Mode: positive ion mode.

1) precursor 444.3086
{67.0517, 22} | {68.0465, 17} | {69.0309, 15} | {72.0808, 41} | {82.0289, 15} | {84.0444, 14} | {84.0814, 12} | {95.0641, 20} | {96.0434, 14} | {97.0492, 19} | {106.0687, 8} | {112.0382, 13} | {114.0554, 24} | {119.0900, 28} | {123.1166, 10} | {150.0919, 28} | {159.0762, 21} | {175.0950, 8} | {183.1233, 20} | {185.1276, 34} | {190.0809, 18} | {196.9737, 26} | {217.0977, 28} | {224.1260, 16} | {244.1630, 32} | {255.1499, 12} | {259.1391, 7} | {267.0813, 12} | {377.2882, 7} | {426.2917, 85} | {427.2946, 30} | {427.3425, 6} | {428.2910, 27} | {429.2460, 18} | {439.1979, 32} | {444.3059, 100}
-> Low-mass fragments fit 123.1166 C9H15+, 114.0554 C5H8NO2+, 84.0814 C5H10N+, 84.0444 C4H6NO+, 82.0289 C4H4NO+, 72.0808 C4H10N+. Retention time: 2.9 min.

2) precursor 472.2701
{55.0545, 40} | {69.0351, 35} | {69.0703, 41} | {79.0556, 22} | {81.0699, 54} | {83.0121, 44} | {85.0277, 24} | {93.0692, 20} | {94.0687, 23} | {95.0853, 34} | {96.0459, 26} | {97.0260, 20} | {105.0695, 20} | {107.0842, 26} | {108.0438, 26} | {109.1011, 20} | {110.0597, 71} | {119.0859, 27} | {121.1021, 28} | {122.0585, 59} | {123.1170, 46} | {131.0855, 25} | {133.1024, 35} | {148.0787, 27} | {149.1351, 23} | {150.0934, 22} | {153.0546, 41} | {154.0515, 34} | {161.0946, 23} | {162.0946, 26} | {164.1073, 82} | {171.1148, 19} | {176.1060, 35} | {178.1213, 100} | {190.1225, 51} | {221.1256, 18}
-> Low-mass fragments fit 131.0855 C10H11+, 123.1170 C9H15+, 121.1021 C9H13+, 119.0859 C9H11+, 109.1011 C8H13+, 95.0853 C7H11+, 81.0699 C6H9+, 79.0556 C6H7+, 69.0703 C5H9+, 55.0545 C4H7+. Tentative formulas, best first: C24H42NO6S+, score 0.34. Retention time: 3.1 min.

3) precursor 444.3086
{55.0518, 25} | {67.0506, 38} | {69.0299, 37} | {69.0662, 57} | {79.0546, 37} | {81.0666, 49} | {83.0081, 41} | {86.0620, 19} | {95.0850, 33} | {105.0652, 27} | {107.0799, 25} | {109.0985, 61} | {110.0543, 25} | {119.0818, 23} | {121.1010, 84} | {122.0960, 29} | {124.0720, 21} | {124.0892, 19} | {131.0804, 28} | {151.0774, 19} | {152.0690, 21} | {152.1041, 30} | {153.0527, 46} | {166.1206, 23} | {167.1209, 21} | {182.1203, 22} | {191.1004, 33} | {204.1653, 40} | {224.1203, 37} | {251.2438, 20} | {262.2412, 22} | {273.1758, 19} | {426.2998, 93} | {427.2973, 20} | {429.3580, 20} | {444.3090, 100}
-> Best ion formula, uncertain: C27H42NO4+. Much of the strong signal is not assigned to this ion. Retention time: 2.9 min.

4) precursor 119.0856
{51.0235, 72} C4H3+ (C5H8 lost) | {52.0174, 25} | {52.0291, 17} | {53.0366, 6} | {62.0128, 7} | {63.0205, 6} | {65.0371, 100} C5H5+ (C4H6 lost) | {66.0407, 14} | {67.0247, 14} | {68.0279, 15} | {77.0360, 48} | {78.0439, 30} | {79.0383, 12} | {79.0514, 19} | {91.0527, 31} C7H7+ (C2H4 lost) | {102.0425, 7} | {103.0518, 9} | {104.0599, 7} | {115.0524, 9} | {116.0561, 4}
-> Composition C9H11+; not identified further. This scan alone may not settle the call. Retention time: 2.8 min.

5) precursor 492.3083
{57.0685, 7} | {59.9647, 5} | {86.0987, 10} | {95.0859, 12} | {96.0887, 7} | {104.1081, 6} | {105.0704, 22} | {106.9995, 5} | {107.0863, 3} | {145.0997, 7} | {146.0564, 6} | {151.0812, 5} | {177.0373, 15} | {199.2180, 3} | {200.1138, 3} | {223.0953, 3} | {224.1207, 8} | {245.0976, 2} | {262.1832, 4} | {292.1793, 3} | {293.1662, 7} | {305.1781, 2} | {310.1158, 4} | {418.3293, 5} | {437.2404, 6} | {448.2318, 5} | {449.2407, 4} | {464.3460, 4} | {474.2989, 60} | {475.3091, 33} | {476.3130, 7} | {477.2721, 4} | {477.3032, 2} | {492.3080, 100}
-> Neutral losses: H2O to 474.2989. Low-mass fragments fit 107.0863 C8H11+, 105.0704 C8H9+, 104.1081 C5H14NO+, 95.0859 C7H11+, 57.0685 C4H9+. Tentative formulas, best first: C28H46NO4S+, score 0.12. Retention time: 3.1 min.

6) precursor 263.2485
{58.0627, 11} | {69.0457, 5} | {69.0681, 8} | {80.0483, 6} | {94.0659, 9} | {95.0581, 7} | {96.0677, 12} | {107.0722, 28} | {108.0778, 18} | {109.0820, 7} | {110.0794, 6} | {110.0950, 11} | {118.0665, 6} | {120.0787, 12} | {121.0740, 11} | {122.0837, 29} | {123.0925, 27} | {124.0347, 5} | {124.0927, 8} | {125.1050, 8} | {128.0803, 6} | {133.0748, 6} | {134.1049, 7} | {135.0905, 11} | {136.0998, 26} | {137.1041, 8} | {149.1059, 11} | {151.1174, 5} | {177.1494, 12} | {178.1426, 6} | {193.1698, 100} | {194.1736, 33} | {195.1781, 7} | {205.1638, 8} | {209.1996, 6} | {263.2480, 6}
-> Low-mass fragments fit 123.0925 C7H11N2+, 94.0659 C6H8N+, 69.0457 C3H5N2+. Retention time: 2.7 min.

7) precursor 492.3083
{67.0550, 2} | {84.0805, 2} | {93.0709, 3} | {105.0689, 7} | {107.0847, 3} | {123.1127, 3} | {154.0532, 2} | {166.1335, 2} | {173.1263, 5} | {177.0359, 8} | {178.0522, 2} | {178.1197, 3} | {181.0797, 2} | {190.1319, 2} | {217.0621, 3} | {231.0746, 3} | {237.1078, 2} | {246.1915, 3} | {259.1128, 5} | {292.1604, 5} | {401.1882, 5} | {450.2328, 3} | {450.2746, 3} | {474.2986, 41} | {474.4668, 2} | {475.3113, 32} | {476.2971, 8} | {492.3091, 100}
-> Neutral losses: H2O to 474.2986. Low-mass fragments fit 93.0709 C7H9+, 84.0805 C5H10N+. Retention time: 3.1 min.

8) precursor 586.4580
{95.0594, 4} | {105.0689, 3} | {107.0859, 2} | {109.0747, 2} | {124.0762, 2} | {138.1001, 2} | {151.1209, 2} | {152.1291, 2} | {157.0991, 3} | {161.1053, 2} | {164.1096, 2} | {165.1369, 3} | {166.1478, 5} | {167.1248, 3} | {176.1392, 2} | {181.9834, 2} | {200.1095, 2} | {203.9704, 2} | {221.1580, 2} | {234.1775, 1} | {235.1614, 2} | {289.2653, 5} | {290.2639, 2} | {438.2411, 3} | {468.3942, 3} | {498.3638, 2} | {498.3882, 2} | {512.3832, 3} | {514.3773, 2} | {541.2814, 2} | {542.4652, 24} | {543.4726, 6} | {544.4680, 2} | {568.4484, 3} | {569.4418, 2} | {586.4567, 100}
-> Neutral losses: H2O to 568.4484. Low-mass fragments fit 107.0859 C8H11+. Retention time: 2.9 min.

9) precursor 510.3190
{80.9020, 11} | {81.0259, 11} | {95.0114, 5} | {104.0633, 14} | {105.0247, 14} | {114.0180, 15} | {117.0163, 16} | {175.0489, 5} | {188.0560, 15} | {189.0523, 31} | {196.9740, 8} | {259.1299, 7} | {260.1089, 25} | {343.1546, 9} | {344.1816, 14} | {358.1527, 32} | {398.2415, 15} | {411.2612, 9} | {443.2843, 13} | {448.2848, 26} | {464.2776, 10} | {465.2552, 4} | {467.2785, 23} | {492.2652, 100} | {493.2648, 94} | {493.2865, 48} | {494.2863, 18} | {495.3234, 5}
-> Neutral losses: C2H6O to 464.2776. Low-mass fragments fit 114.0180 C4H4NO3+. Retention time: 3.2 min.

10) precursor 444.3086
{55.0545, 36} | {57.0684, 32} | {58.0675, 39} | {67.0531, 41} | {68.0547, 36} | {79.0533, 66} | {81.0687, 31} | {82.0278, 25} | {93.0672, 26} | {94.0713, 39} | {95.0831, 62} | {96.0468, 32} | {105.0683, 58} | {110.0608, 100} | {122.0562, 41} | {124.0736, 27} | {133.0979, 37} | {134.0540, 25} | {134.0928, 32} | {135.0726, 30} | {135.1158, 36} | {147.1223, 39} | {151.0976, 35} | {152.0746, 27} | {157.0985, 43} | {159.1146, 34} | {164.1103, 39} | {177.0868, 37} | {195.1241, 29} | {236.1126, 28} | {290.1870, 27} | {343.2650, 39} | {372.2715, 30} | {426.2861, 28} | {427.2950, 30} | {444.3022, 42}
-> Low-mass fragments fit 57.0684 C4H9+, 55.0545 C4H7+. Retention time: 3.0 min.

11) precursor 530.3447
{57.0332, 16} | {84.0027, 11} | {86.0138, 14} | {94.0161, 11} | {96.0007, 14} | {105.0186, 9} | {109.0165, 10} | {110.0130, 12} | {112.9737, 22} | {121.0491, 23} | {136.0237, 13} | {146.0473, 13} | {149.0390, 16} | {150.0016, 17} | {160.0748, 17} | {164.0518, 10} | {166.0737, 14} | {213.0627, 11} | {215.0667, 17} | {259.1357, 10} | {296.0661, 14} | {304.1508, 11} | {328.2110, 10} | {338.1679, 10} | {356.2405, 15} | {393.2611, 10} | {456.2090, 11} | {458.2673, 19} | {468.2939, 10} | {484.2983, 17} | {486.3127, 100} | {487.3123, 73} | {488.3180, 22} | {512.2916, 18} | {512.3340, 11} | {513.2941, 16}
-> Neutral losses: H2O to 512.3340. Low-mass fragments fit 57.0332 C3H5O+. Retention time: 3.2 min.

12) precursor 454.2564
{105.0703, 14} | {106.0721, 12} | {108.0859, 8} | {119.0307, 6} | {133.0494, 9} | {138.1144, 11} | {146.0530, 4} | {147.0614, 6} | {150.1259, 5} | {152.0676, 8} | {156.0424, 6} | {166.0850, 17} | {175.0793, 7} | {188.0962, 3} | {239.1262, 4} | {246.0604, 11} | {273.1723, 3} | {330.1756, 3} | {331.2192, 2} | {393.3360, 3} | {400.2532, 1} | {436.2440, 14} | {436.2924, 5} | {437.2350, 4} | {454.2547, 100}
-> Neutral losses: H2O to 436.2440. Low-mass fragments fit 105.0703 C8H9+. Retention time: 2.7 min.

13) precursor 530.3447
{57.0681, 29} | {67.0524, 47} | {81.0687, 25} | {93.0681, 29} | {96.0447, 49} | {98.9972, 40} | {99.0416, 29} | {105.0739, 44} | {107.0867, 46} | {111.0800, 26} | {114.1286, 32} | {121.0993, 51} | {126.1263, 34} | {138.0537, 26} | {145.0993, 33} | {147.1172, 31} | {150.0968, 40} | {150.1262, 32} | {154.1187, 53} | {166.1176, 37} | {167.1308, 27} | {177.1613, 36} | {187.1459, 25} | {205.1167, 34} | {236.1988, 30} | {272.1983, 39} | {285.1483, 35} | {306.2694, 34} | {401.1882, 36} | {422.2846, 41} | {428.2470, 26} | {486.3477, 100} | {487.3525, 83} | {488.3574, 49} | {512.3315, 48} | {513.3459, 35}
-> Low-mass fragments fit 147.1172 C11H15+, 126.1263 C8H16N+, 114.1286 C7H16N+, 107.0867 C8H11+. Retention time: 3.2 min.

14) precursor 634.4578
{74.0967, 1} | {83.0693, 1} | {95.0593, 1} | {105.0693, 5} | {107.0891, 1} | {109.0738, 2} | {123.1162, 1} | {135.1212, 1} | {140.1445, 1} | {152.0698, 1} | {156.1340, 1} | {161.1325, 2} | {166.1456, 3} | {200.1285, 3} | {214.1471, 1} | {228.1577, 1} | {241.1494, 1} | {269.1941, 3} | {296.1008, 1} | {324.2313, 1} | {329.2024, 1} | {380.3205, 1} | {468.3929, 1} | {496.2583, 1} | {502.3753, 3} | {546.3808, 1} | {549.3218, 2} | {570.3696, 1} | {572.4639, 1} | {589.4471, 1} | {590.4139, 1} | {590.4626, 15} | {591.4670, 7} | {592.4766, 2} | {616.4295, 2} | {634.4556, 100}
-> Low-mass fragments fit 161.1325 C12H17+, 140.1445 C9H18N+, 74.0967 C4H12N+. Retention time: 3.0 min.

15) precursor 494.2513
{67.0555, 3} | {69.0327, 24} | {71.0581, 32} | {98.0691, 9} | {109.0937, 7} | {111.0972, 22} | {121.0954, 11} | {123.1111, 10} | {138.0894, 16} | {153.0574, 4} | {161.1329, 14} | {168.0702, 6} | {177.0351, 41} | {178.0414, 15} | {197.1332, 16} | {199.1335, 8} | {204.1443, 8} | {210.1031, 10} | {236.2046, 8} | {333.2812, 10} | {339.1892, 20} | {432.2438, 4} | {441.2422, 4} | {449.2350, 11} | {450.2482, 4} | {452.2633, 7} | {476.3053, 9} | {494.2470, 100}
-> Low-mass fragments fit 161.1329 C12H17+, 67.0555 C5H7+. Retention time: 3.1 min.

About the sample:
Source given for the study: Marine sponges, algae and tunicates
Study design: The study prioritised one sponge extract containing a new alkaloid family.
Material: marine sponge n-BuOH extract
Method: UPLC-QTOF MS/MS, Agilent 6545
Extract: n-BuOH partition of EtOH extract
Project: Marine Specimens Lab
MassIVE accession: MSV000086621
